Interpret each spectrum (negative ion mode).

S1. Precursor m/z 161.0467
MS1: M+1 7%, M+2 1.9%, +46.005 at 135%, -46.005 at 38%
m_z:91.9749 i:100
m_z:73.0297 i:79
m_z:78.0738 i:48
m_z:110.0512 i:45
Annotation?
Ion formula probably C7H5N4O-. Another ion of the same compound would help confirm this. Some main peaks are unassigned, so the spectrum may be mixed. Eluted at 13.9 min. Collision energy 53.

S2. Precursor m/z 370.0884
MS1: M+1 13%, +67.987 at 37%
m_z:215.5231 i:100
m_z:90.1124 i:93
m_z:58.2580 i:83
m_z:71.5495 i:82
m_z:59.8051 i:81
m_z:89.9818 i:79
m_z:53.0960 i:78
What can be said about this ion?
Ion formula probably C10H22NNaO10P-. Another ion of the same compound would help confirm this. Some main peaks are unassigned, so the spectrum may be mixed. Eluted at 13.9 min. Collision energy 53.

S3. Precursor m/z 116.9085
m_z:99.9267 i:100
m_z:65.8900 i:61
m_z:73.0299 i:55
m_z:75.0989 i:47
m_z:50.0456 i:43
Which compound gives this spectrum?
Reads as inorganic or metal-containing ion. A better scan would help confirm this. Estimated probability 0.78. The spectrum may be mixed. Eluted at 13.9 min. Collision energy 53.

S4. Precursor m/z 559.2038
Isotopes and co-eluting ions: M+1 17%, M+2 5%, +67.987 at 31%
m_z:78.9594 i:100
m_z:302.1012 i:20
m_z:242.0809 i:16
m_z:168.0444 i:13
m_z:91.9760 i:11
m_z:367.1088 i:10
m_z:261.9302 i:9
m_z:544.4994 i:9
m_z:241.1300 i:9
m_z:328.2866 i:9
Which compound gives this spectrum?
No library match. No confident formula. Eluted at 13.9 min. Collision energy 53.

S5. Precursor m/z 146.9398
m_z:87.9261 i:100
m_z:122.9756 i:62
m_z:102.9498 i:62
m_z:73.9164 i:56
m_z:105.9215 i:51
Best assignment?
Reads as inorganic or metal-containing ion. Estimated probability 0.65. Eluted at 13.9 min. Collision energy 53.

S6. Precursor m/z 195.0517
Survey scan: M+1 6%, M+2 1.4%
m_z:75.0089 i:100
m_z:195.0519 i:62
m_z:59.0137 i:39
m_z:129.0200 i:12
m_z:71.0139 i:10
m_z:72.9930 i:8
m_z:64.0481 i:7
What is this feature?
[M-H]- of C6H12O7; a weak lead is Gluconic acid, O=C(O)C(O)C(O)C(O)C(O)CO or something close to it. Estimated probability 0.70. Eluted at 14.0 min. Collision energy 53.
Peaks: 59.0137 = C2H3O2- | 71.0139 = C3H3O2- | 72.9930 = C2HO3- | 75.0089 = C2H3O3- | 129.0200 = C5H5O4- (loss of CH6O3) | 195.0519 = C6H11O7- precursor
Possible structures for C6H12O7 [M-H]- (probability): Gluconic acid, O=C(O)C(O)C(O)C(O)C(O)CO (48%) | 6-(hydroxymethyl)oxane-2,2,3,4,5-pentol, OCC1OC(O)(O)C(O)C(O)C1O (6%) | 2-[(1R)-1,2-dihydroxyethoxy]-3,4-dihydroxybutanoic acid, O=C(O)C(OC(O)CO)C(O)CO (5%) | 2-hydroperoxy-6-(hydroxymethyl)oxane-3,4,5-triol, OCC1OC(OO)C(O)C(O)C1O (4%) | something else (37%)

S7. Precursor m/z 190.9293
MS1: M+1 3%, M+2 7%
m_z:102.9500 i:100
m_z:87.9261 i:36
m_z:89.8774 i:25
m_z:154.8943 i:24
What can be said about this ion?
Reads as inorganic or metal-containing ion. Estimated probability 0.65. Eluted at 14.0 min. Collision energy 53.

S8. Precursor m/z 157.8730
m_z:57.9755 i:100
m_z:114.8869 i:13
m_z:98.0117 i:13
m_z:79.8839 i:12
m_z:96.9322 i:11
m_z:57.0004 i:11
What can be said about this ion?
Reads as inorganic or metal-containing ion. Estimated probability 0.65. Eluted at 14.0 min. Collision energy 53.

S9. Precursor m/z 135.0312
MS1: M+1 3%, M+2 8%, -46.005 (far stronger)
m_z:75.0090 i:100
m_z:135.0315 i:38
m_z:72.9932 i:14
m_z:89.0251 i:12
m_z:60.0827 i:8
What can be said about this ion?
Ion formula probably C5H3N4O-. Another ion of the same compound would help confirm this. Eluted at 14.1 min. Collision energy 53.

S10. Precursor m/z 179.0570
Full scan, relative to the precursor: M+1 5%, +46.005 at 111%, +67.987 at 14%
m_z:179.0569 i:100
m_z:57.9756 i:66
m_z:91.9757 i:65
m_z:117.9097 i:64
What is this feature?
Ion formula probably C7H7N4O2-. A better scan would help confirm this. Some main peaks are unassigned, so the spectrum may be mixed. Eluted at 14.1 min. Collision energy 53.

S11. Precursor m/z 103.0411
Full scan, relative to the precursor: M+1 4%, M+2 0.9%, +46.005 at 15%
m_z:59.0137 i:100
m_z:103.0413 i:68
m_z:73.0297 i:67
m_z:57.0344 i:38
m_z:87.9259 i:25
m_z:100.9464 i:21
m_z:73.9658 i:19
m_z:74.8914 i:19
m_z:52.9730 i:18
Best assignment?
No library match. No confident formula. Eluted at 14.1 min. Collision energy 53.

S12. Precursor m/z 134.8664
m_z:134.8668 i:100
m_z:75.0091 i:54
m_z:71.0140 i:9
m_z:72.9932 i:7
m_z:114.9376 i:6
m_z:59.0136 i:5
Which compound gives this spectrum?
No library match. No confident formula. The spectrum may be mixed. Eluted at 14.1 min. Collision energy 53.

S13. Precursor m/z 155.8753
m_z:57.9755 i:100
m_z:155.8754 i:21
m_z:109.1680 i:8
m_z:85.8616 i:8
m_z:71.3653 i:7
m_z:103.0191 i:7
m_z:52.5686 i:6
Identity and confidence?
Reads as inorganic or metal-containing ion. A better scan would help confirm this. Estimated probability 0.78. Eluted at 14.2 min. Collision energy 53.

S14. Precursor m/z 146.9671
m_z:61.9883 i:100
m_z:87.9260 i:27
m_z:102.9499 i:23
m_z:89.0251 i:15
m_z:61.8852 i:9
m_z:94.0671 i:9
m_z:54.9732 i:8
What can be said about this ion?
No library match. No confident formula. The spectrum may be mixed. Eluted at 14.2 min. Collision energy 53.

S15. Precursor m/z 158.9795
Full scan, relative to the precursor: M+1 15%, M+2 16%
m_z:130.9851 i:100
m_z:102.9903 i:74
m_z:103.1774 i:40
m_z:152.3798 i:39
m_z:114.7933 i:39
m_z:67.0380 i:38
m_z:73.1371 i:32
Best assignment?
Reads as inorganic or metal-containing ion. A better scan would help confirm this. Estimated probability 0.78. Eluted at 14.2 min. Collision energy 53.

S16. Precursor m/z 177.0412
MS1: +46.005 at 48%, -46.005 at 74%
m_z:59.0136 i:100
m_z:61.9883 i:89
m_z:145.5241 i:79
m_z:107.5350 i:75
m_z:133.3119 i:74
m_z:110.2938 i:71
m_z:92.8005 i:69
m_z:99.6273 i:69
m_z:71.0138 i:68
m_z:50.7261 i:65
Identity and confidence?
Ion formula probably C7H5N4O2-. Some main peaks are unassigned, so the spectrum may be mixed. Eluted at 14.2 min. Collision energy 53.

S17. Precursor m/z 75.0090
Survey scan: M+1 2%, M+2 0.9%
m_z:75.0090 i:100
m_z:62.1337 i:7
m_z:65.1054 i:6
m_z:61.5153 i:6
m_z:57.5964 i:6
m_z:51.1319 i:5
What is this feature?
Composition C2H3O3-; not identified further. A better scan would help confirm this. Eluted at 14.2 min. Collision energy 53.

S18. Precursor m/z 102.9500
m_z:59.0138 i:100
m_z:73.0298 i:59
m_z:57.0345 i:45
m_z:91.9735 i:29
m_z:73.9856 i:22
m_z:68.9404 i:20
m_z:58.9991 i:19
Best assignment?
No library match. No confident formula. The spectrum may be mixed. Eluted at 14.2 min. Collision energy 53.

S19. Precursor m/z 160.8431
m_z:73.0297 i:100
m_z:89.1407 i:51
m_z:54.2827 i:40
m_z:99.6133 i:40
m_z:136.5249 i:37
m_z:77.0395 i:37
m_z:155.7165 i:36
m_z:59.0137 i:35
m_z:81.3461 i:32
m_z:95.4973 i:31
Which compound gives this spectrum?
Reads as inorganic or metal-containing ion. A better scan would help confirm this. Estimated probability 0.78. The spectrum may be mixed. Eluted at 14.2 min. Collision energy 53.

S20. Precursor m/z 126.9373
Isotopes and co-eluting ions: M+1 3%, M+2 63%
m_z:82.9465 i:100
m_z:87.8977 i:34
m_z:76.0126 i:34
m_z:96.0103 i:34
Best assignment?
Reads as inorganic or metal-containing ion. A better scan would help confirm this. Estimated probability 0.78. Eluted at 14.3 min. Collision energy 53.

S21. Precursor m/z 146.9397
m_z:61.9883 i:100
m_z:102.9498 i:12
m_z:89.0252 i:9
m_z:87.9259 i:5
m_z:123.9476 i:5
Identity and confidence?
Reads as inorganic or metal-containing ion. A better scan would help confirm this. Estimated probability 0.78. The spectrum may be mixed. Eluted at 14.3 min. Collision energy 53.

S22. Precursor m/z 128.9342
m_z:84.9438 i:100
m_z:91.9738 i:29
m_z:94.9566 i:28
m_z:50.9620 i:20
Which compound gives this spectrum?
Reads as inorganic or metal-containing ion. Estimated probability 0.65. The spectrum may be mixed. Eluted at 14.3 min. Collision energy 53.

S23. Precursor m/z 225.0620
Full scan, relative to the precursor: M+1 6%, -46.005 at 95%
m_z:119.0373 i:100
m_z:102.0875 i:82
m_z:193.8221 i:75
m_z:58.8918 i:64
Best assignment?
Ion formula probably C8H9N4O4-. Another ion of the same compound would help confirm this. Some main peaks are unassigned, so the spectrum may be mixed. Eluted at 14.3 min. Collision energy 53.

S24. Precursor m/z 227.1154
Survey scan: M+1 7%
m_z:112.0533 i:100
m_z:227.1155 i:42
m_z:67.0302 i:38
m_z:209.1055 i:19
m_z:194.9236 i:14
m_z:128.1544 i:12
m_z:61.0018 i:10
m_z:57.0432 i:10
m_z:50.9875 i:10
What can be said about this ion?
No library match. Ranked ion formulas (unconfirmed): C9H15N4O3- 0.46; C7H20N2O4P- 0.14. Neutral losses: H2O to 209.1055. Eluted at 14.3 min. Collision energy 53.

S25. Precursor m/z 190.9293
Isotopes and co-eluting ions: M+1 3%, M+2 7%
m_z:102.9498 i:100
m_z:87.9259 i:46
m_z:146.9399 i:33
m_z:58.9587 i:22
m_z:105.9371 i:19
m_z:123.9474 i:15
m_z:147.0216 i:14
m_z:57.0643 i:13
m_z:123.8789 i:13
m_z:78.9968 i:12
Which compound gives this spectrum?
Reads as inorganic or metal-containing ion. Estimated probability 0.80. Eluted at 14.4 min. Collision energy 53.

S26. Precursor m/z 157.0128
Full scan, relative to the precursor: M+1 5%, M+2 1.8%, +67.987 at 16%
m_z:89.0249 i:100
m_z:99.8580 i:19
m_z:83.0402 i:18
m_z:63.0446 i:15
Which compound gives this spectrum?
Ion formula probably C5H2N4NaO-. Another ion of the same compound would help confirm this. Some main peaks are unassigned, so the spectrum may be mixed. Eluted at 14.4 min. Collision energy 53.

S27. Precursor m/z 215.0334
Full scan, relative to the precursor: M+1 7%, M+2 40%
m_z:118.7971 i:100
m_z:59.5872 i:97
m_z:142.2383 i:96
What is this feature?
Ion formula probably C7H8ClN4O2-. Another ion of the same compound would help confirm this. Some main peaks are unassigned, so the spectrum may be mixed. Eluted at 14.4 min. Collision energy 53.

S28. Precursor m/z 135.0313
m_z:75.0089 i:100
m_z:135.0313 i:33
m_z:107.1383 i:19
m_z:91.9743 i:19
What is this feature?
Ion formula probably C5H3N4O-. The spectrum may be mixed. Eluted at 14.5 min. Collision energy 53.

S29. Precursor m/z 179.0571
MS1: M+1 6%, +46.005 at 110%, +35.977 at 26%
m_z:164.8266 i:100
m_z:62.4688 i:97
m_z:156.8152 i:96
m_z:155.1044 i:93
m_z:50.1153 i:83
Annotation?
Ion formula probably C7H7N4O2-. A better scan would help confirm this. Some main peaks are unassigned, so the spectrum may be mixed. Eluted at 14.5 min. Collision energy 53.

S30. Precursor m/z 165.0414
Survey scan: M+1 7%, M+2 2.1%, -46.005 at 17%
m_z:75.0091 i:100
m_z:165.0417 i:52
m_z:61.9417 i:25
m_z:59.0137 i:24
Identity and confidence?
Ion formula probably C6H5N4O2-. Some main peaks are unassigned, so the spectrum may be mixed. Eluted at 14.5 min. Collision energy 53.

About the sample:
Species: Rattus norvegicus
Instrument: Thermo Q Exactive Orbitrap
Time: 3 weeks treatment
Material: serum
Treatment: vehicle (saline)
Health: control (group housed)
Sample: group: Control; chromatography: HILIC; SeQuant ZIC-HILIC (150 x 2.1mm,5um)
Project: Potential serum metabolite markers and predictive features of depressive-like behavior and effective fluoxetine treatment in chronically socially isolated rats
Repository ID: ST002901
